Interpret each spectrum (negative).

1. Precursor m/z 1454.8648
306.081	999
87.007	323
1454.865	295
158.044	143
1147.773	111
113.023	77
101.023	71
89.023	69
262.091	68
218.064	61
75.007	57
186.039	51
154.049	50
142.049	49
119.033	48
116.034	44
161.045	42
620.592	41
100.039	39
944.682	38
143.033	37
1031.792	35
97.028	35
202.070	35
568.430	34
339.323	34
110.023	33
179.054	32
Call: Main product ions: 306.081 C11H16NO9-, 158.044 C6H8NO4-. Tentatively CCCCCCCCCCCCCC=CC(O)C(COC1OC(CO)C(OC2OC(CO)C(OC3OC(CO)C(O)C(O)C3NC(C)=O)C(OC3(C(=O)O)CC(O)C(NC(=O)CO)C(C(O)C(O)CO)O3)C2O)C(O)C1O)NC(=O)CCCCCCCCCCCCCCCCCCCCC or a related isomer (C71H129N3O27, [M-H]-). Likely class: Sphingolipids. Estimated probability 0.52. It comes off at 647 s. CE 25.
Structure candidates for C71H129N3O27 [M-H]-, most likely first: 16% CCCCCCCCCCCCCC=CC(O)C(COC1OC(CO)C(OC2OC(CO)C(OC3OC(CO)C(O)C(O)C3NC(C)=O)C(OC3(C(=O)O)CC(O)C(NC(=O)CO)C(C(O)C(O)CO)O3)C2O)C(O)C1O)NC(=O)CCCCCCCCCCCCCCCCCCCCC; 84% none of these

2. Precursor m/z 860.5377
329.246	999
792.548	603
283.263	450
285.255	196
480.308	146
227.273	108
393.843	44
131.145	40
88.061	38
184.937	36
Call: Likely the lipid PE 40:5 (C45H80NO8P, [M-H+HCOONa]-). Another ion of the same compound would help confirm this. Estimated probability 0.82. It comes off at 658 s. CE 25.

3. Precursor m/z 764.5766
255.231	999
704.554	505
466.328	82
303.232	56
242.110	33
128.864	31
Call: Mass differences fit C2H4O2 to 704.554. Assigned ions: 704.554 C39H79NO7P-, 466.328 C23H49NO6P-, 255.231 C16H31O2-. Likely formula C40H82NO7P ([M+HCOO]-, ion C41H83NO9P-). Likely class: Glycerophospholipids. Estimated probability 0.98. It comes off at 648 s. CE 25.

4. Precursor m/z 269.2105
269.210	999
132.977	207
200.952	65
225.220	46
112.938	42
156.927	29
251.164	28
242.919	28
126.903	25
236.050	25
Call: Mass differences fit CO2 to 225.220. Composition C16H29O3-; not identified further. A better scan would help confirm this. It comes off at 659 s. CE 25.

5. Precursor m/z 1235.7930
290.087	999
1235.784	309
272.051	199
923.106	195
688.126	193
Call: Best ion formula, uncertain: C63H115N2O21-. It comes off at 653 s. CE 25.

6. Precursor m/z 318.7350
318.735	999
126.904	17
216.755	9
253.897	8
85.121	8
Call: Likely inorganic or metal-containing ion. Estimated probability 0.65. It comes off at 638 s. CE 25.

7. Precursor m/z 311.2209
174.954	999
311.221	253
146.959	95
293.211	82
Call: Best ion formula, uncertain: C18H31O4-. Some main peaks are unassigned, so the spectrum may be mixed. The spectrum may be mixed. It comes off at 656 s. CE 25.

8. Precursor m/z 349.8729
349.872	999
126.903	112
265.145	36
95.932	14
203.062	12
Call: Likely inorganic or metal-containing ion. Estimated probability 0.65. It comes off at 658 s. CE 25.

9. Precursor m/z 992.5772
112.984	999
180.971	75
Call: Best ion formula, uncertain: C51H86F3NO12P-. Another ion of the same compound would help confirm this. Estimated probability 0.51. It comes off at 642 s. CE 25.

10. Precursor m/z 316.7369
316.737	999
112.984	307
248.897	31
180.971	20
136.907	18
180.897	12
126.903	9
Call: Likely inorganic or metal-containing ion. Estimated probability 0.80. The spectrum may be mixed. It comes off at 659 s. CE 25.

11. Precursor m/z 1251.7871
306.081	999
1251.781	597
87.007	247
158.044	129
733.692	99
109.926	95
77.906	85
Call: Assigned ions: 733.692 C50H89N2O-, 306.081 C11H16NO9-, 158.044 C6H8NO4-. Likely formula C63H116N2O22 ([M-H]-, ion C63H115N2O22-). Estimated probability 0.76. It comes off at 650 s. CE 25.

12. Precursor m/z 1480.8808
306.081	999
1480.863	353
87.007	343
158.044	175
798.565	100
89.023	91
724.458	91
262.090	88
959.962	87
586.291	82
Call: Main product ions: 306.081 C11H16NO9-, 158.044 C6H8NO4-. Tentatively CCCCCCCCC=CCCCCCCCCCCCCCC(=O)NC(COC1OC(CO)C(OC2OC(CO)C(OC3OC(CO)C(O)C(O)C3NC(C)=O)C(OC3(C(=O)O)CC(O)C(NC(=O)CO)C(C(O)C(O)CO)O3)C2O)C(O)C1O)C(O)C=CCCCCCCCCCCCCC or a related isomer (C73H131N3O27, [M-H]-). Estimated probability 0.59. It comes off at 640 s. CE 25.
Structure candidates for C73H131N3O27 [M-H]-, most likely first: 59% CCCCCCCCC=CCCCCCCCCCCCCCC(=O)NC(COC1OC(CO)C(OC2OC(CO)C(OC3OC(CO)C(O)C(O)C3NC(C)=O)C(OC3(C(=O)O)CC(O)C(NC(=O)CO)C(C(O)C(O)CO)O3)C2O)C(O)C1O)C(O)C=CCCCCCCCCCCCCC; 41% none of these

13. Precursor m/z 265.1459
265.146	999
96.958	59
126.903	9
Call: Composition C12H25O4S-; not identified further. A better scan would help confirm this. It comes off at 644 s. CE 25.

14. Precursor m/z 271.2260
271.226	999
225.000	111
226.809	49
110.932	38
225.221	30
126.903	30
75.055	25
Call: Mass differences fit CH2O2 to 225.221. Composition C16H31O3-; not identified further. A better scan would help confirm this. It comes off at 642 s. CE 25.

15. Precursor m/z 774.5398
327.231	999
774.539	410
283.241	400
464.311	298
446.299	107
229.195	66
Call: Fragment formulas: 464.311 C23H47NO6P-, 327.231 C22H31O2-, 283.241 C21H31-, 229.195 C17H25-. Tentatively the lipid PE O-40:7 (C45H78NO7P, [M-H]-). Estimated probability 0.56. It comes off at 645 s. CE 25.

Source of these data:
Species: Mus musculus
Acquired on: Thermo Q Exactive Plus Orbitrap
Preparation in this study: Liver lipids extracted by MTBE/methanol/water, dried under nitrogen; reversed-phase C18 UPLC; Q Exactive Plus, positive and negative ESI, MS1 200-1800, HCD MS2; LipidSearch identification.
Material: liver
Genotype: LBP overexpression knock-in (LBP KI/KI)
Time: 16 weeks
Method: negative mode, reversed phase C18
Treatment: high-fat diet
Dataset: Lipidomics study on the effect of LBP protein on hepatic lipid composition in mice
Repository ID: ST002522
